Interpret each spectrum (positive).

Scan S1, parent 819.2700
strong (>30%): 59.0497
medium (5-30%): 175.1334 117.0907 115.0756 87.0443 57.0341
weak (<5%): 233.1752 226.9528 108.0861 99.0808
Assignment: By mass alone: 87.0443 C4H7O2+, 59.0497 C3H7O+, 57.0341 C3H5O+. No confident formula. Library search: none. Elutes at 6.9 min.

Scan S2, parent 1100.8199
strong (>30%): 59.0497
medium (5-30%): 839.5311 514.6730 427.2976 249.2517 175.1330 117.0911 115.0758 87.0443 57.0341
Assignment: By mass alone: 87.0443 C4H7O2+, 59.0497 C3H7O+, 57.0341 C3H5O+. No confident formula. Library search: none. Elutes at 6.3 min.

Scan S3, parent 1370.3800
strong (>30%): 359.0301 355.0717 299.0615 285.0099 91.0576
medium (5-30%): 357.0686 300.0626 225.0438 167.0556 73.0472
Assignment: Likely siloxane background ion. (p = 0.95). Elutes at 6.0 min.

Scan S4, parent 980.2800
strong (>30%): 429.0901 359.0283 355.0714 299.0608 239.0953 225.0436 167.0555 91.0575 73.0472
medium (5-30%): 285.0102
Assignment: Likely siloxane background ion. (p = 0.95). Elutes at 5.8 min.

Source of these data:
Sample origin: Homo sapiens
Mass spectrometer: Q Exactive
Method: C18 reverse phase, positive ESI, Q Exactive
Material: arm skin swab
Time: day 1
Extract: ethanol-water (9:1)
Tags: SEED, untargeted metabolomics, fecal
